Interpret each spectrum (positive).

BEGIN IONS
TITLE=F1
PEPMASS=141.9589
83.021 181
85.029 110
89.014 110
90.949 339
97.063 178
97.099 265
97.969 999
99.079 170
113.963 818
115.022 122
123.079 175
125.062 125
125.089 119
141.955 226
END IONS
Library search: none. Formula: undetermined. Mass differences fit CO to 113.963, CO2 to 97.969. tR 0.5 min.

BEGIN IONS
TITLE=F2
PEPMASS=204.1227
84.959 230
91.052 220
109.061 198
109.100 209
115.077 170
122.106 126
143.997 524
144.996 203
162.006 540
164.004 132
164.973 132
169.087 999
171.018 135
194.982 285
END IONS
The ion is C9H18NO4+. A better scan would help confirm this. Much of the strong signal is not assigned to this ion. tR 0.6 min.

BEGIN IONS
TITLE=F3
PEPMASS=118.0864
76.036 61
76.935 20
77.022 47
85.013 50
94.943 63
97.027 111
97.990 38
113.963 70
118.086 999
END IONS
Ion formula probably C5H12NO2+. tR 0.7 min.

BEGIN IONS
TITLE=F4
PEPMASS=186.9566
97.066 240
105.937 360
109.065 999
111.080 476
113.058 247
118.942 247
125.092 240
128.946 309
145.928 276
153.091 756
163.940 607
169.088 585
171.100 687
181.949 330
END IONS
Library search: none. Formula: undetermined. tR 0.7 min.

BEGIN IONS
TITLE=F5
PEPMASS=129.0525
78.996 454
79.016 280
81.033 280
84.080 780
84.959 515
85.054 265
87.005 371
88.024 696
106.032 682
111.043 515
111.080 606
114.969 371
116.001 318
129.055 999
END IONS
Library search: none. Formula: undetermined. Mass differences fit C3H6 to 87.005. tR 0.8 min.

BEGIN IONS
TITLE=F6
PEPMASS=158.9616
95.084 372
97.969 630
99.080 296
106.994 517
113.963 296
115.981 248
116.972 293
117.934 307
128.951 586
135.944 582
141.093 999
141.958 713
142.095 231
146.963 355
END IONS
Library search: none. Formula: undetermined. Mass differences fit CH2O to 128.951. tR 0.9 min.

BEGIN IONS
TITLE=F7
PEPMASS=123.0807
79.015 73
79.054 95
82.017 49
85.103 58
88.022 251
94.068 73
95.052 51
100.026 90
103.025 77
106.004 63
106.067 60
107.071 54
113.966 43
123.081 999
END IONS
Ion C8H11O+, likely [M+H]+ of C8H10O; structure open. tR 1.0 min.

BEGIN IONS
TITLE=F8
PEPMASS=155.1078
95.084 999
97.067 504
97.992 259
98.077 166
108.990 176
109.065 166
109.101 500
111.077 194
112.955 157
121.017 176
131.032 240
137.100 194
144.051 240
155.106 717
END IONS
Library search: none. Formula: undetermined. Mass differences fit CH2O2 to 109.101, C2H6O to 109.065. Fragments with one fitting formula: 109.101 C8H13+, 109.065 C7H9O+. tR 1.0 min.

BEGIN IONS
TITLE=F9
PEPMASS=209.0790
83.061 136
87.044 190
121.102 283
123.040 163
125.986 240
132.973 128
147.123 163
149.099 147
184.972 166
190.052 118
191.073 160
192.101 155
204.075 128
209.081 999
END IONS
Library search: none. Formula: undetermined. Fragments with one fitting formula: 87.044 C4H7O2+, 83.061 C4H7N2+. tR 1.0 min.

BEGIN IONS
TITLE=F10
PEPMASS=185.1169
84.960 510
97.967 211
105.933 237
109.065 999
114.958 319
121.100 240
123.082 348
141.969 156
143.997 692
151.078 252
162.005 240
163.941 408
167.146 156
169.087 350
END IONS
Ion formula probably C10H17O3+. Much of the strong signal is not assigned to this ion. tR 1.1 min.

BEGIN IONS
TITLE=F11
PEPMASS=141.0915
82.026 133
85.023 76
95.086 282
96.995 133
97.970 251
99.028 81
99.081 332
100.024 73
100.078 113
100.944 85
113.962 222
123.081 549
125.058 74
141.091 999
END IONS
The ion is C8H13O2+. tR 1.1 min.

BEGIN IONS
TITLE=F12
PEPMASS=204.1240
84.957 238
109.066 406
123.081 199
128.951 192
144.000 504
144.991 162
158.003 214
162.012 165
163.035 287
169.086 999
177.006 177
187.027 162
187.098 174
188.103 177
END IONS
The ion is C9H18NO4+. Much of the strong signal is not assigned to this ion. tR 1.2 min.

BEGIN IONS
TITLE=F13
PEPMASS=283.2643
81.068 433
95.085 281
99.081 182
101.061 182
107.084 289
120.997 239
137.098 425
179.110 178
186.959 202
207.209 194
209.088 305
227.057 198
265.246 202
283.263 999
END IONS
Ion formula probably C18H35O2+. Much of the strong signal is not assigned to this ion. tR 1.5 min.

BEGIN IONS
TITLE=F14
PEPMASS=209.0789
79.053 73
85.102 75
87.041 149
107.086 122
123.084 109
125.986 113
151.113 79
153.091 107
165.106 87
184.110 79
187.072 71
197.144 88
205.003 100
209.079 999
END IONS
Ion formula probably C9H14NaO4+. This ion alone may not settle the call. tR 1.5 min.

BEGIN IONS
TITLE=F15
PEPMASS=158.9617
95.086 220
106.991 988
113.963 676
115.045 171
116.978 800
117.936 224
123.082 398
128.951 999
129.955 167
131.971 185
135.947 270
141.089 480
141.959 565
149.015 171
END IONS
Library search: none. Formula: undetermined. Mass differences fit CH2O to 128.951. tR 1.6 min.

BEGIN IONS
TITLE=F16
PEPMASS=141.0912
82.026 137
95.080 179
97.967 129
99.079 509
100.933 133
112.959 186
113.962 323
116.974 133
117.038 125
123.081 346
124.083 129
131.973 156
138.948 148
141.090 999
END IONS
Ion formula probably C8H13O2+. Much of the strong signal is not assigned to this ion. tR 1.7 min.

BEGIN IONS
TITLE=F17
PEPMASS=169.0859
80.943 64
84.960 231
85.027 84
86.951 64
89.059 147 C4H9O2+
109.064 999 C7H9O+
110.070 74
111.043 114
123.081 432 C8H11O+
124.085 99
134.101 71
139.069 64
151.109 89
169.089 409
END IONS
Ion C9H13O3+, likely [M+H]+ of C9H12O3; structure open. tR 1.7 min.

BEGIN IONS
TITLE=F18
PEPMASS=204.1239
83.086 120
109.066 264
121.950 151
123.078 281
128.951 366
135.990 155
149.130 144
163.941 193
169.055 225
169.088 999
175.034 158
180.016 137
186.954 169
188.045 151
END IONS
Ion formula probably C9H18NO4+. Much of the strong signal is not assigned to this ion. tR 1.8 min.

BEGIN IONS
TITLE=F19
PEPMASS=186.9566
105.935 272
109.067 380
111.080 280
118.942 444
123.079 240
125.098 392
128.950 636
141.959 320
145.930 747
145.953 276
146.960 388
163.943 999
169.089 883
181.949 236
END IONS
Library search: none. Formula: undetermined. tR 2.0 min.

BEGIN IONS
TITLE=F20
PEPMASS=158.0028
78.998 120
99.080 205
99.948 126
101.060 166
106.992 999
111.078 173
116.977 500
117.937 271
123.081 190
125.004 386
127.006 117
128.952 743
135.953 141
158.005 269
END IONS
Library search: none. Formula: undetermined. tR 2.0 min.

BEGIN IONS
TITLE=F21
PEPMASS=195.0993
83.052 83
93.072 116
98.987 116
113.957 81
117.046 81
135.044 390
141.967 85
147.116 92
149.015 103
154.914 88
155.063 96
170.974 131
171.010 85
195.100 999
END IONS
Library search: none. Formula: undetermined. tR 2.1 min.

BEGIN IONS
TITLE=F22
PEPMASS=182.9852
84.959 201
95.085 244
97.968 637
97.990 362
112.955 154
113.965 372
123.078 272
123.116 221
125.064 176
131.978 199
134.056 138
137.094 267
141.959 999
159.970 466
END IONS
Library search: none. Formula: undetermined. tR 2.3 min.

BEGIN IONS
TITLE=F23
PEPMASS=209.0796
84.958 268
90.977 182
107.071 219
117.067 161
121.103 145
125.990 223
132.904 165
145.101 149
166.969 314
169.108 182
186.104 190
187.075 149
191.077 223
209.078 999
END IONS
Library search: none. Formula: undetermined. Fragments with one fitting formula: 107.071 C4H11O3+. tR 2.6 min.

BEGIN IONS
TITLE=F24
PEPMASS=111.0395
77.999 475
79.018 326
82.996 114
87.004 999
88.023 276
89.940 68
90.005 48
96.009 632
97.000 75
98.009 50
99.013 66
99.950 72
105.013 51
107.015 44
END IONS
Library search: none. Formula: undetermined. tR 2.7 min.

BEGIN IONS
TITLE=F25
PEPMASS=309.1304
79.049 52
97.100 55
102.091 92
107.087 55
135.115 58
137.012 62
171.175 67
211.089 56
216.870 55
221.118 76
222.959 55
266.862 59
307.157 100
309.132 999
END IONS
Ion formula probably C11H21N2O8+. The call may need more than this one scan. tR 2.8 min.

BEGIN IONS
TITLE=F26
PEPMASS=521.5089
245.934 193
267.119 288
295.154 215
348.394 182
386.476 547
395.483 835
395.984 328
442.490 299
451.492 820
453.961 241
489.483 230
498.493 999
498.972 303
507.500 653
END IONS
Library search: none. Formula: undetermined. Mass differences fit CH4O to 489.483. tR 2.8 min.

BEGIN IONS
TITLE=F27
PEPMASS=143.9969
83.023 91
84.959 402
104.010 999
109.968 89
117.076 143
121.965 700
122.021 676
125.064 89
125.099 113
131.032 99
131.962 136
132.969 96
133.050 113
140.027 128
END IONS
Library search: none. Formula: undetermined. tR 2.8 min.

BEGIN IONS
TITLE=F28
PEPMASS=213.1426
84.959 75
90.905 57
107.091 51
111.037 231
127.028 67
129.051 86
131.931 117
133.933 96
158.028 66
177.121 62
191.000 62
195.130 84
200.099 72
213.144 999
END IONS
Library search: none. Formula: undetermined. Mass differences fit 2 H2O to 177.121. tR 2.9 min.

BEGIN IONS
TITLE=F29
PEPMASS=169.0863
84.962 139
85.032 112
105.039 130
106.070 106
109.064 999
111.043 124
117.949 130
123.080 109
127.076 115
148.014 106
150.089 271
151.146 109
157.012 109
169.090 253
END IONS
Ion C9H13O3+, likely [M+H]+ of C9H12O3; structure open. tR 3.5 min.

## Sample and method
Mass spectrometer: maXis
Method: maXis
Run type: blank
Study: UCSF E lenta cultures of 30 isolates
MassIVE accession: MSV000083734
